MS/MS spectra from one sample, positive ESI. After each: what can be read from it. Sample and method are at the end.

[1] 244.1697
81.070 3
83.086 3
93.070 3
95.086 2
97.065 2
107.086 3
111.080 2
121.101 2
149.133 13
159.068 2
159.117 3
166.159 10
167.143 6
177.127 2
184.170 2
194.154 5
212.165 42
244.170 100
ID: Ion formula probably C16H22NO+. RT = 8.4 min

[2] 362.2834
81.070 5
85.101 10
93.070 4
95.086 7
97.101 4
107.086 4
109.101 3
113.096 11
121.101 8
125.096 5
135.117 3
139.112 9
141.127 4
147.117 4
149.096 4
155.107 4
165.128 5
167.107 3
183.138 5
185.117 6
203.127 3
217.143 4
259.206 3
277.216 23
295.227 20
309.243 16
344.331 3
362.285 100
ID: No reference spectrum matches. No formula scored well. Fragments with one fitting formula: 155.107 C9H15O2+, 149.096 C10H13O+, 147.117 C11H15+, 141.127 C9H17O+, 139.112 C9H15O+, 135.117 C10H15+, 125.096 C8H13O+, 121.101 C9H13+, 113.096 C7H13O+, 109.101 C8H13+, 107.086 C8H11+, 97.101 C7H13+, 95.086 C7H11+, 93.070 C7H9+, 85.101 C6H13+, 81.070 C6H9+. RT = 9.7 min

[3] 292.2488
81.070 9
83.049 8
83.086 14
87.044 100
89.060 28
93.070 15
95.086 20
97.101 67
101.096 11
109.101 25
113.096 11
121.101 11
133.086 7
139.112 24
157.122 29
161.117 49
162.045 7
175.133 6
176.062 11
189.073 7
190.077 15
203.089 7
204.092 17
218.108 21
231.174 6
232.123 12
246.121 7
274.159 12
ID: Ion formula probably C15H34NO4+. RT = 10.5 min.
Fragment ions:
  175.133 C9H19O3+ loss of C6H15NO
  161.117 C8H17O3+ loss of C7H17NO
  157.122 C9H17O2+ loss of C6H17NO2
  139.112 C9H15O+ loss of C6H19NO3
  121.101 C9H13+ loss of C6H21NO4
  113.096 C7H13O+ loss of C8H21NO3
  109.101 C8H13+ loss of C7H21NO4
  101.096 C6H13O+ loss of C9H21NO3
  97.101 C7H13+ loss of C8H21NO4
  95.086 C7H11+ loss of C8H23NO4
  93.070 C7H9+ loss of C8H25NO4
  87.044 C4H7O2+
  83.086 C6H11+
  83.049 C5H7O+
  81.070 C6H9+

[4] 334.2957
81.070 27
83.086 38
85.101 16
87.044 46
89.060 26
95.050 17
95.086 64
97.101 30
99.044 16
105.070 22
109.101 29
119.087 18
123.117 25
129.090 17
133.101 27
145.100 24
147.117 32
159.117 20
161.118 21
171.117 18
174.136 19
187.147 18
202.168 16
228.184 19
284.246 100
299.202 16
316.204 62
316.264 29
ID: Ion formula probably C18H40NO4+. A better scan would help confirm this. RT = 10.9 min.
Fragment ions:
  161.118 C8H17O3+ loss of C10H23NO
  159.117 C12H15+ loss of C6H25NO4
  147.117 C11H15+ loss of C7H25NO4
  145.100 C11H13+ loss of C7H27NO4
  133.101 C10H13+
  129.090 C7H13O2+
  123.117 C9H15+
  119.087 C9H11+
  109.101 C8H13+
  105.070 C8H9+
  99.044 C5H7O2+
  97.101 C7H13+
  95.086 C7H11+
  95.050 C6H7O+
  87.044 C4H7O2+
  85.101 C6H13+
  83.086 C6H11+
  81.070 C6H9+
Structure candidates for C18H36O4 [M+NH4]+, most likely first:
  2-[2-(2-dodec-1-enoxyethoxy)ethoxy]ethanol, CCCCCCCCCCC=COCCOCCOCCO (0.15)
  something else (0.85)

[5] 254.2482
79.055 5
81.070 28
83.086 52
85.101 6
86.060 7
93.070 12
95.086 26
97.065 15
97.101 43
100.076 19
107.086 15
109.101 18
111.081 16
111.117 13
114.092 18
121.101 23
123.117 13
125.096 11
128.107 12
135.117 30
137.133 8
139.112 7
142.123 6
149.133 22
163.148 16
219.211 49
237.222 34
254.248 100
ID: Likely formula C16H31NO ([M+H]+, ion C16H32NO+). Likely class: Fatty Acyls. RT = 10.9 min.
Fragment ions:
  254.248 precursor
  237.222 C16H29O+ loss of NH3
  219.211 C16H27+ loss of H2O + NH3
  142.123 C8H16NO+ loss of C8H16
  139.112 C9H15O+ loss of C7H17N
  137.133 C10H17+ loss of C6H15NO
  135.117 C10H15+ loss of C6H17NO
  128.107 C7H14NO+ loss of C9H18
  125.096 C8H13O+ loss of C8H19N
  123.117 C9H15+ loss of C7H17NO
  121.101 C9H13+ loss of C7H19NO
  114.092 C6H12NO+ loss of C10H20
  111.117 C8H15+ loss of C8H17NO
  111.081 C7H11O+ loss of C9H21N
  109.101 C8H13+ loss of C8H19NO
  107.086 C8H11+ loss of C8H21NO
  100.076 C5H10NO+ loss of C11H22
  97.101 C7H13+ loss of C9H19NO
  97.065 C6H9O+ loss of C10H23N
  95.086 C7H11+ loss of C9H21NO
  93.070 C7H9+ loss of C9H23NO
  86.060 C4H8NO+ loss of C12H24
  85.101 C6H13+ loss of C10H19NO
  83.086 C6H11+ loss of C10H21NO
  81.070 C6H9+ loss of C10H23NO
  79.055 C6H7+ loss of C10H25NO

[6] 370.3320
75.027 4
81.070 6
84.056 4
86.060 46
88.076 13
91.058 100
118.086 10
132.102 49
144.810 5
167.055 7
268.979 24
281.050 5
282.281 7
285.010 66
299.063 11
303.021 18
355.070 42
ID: Ion formula probably C22H44NO3+. Much of the strong signal is not assigned to this ion. RT = 11.6 min

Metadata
Source given for the study: environmental samples
MS platform: Q Exactive
Study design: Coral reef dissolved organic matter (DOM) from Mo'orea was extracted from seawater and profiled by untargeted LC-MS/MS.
Material: seawater DOM (PPL extract)
Method: Q Exactive LC-MS/MS, PPL extract
Setting: coral reef, Mo'orea
Title: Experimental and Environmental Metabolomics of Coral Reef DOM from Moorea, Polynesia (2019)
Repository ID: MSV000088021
